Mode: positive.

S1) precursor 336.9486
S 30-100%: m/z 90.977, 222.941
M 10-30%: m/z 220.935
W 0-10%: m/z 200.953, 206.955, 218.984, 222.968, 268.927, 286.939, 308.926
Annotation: Likely inorganic or metal-containing ion. Estimated probability 0.80. tR 0.6 min.

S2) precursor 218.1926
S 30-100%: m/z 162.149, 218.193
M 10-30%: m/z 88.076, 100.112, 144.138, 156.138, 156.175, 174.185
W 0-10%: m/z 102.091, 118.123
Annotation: Small ions: 156.175 C10H22N+, 100.112 C6H14N+. tR 0.7 min.

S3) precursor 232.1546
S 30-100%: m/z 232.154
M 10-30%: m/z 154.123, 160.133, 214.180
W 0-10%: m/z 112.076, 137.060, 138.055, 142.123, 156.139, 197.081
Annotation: Ion formula C11H22NO4+; adduct and structure open. Estimated probability 1.00. tR 1.2 min.
Fragment ions: 112.076: C6H10NO+; 137.060: C8H9O2+ (C3H13NO2 lost); 142.123: C8H16NO+ (C3H6O3 lost); 154.123: C9H16NO+ (C2H6O3 lost); 156.139: C9H18NO+ (C2H4O3 lost); 160.133: C8H18NO2+ (C3H4O2 lost); 232.154: precursor

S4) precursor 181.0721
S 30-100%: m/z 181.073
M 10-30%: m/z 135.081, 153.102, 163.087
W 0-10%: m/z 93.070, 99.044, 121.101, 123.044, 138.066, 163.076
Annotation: Ion formula C7H9N4O2+; adduct and structure open. This scan alone may not settle the call. tR 2.1 min.

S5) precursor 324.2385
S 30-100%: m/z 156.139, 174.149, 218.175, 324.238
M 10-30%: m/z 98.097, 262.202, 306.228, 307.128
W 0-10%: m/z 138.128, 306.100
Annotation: Likely formula C15H33NO6 ([M+H]+, ion C15H34NO6+). Estimated probability 0.88. tR 2.1 min.
Fragment ions: 98.097: C6H12N+; 138.128: C9H16N+; 156.139: C9H18NO+; 174.149: C9H20NO2+; 218.175: C11H24NO3+; 262.202: C13H28NO4+ (C2H6O2 lost); 306.228: C15H32NO5+ (H2O lost); 324.238: precursor

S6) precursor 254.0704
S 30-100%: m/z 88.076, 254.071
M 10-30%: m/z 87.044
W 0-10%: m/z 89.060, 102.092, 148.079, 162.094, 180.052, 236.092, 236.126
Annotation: Small ions: 102.092 C5H12NO+, 89.060 C4H9O2+, 88.076 C4H10NO+, 87.044 C4H7O2+. tR 3.2 min.

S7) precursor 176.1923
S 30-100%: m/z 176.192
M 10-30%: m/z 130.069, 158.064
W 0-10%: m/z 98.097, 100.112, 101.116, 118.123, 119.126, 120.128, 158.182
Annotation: Unassigned. tR 3.3 min.

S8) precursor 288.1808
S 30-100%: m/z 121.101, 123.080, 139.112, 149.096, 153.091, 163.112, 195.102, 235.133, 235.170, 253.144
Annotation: Likely formula C14H22O5 ([M+NH4]+, ion C14H26NO5+). Estimated probability 0.97. tR 4.9 min.
Fragment ions: 123.080: C8H11O+; 139.112: C9H15O+; 149.096: C10H13O+; 153.091: C9H13O2+; 163.112: C11H15O+; 195.102: C11H15O3+ (C3H11NO2 lost); 235.133: C14H19O3+ (2 H2O + NH3 lost); 253.144: C14H21O4+ (H2O + NH3 lost)

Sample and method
Source given for the study: environmental samples
Acquired on: Q Exactive
Study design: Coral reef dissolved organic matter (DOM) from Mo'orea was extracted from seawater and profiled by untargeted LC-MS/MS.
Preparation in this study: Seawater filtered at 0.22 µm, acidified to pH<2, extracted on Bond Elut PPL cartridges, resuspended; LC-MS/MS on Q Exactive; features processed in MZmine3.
Setting: coral reef, Mo'orea
Method: Q Exactive LC-MS/MS, PPL extract
Material: seawater DOM (PPL extract)
Study: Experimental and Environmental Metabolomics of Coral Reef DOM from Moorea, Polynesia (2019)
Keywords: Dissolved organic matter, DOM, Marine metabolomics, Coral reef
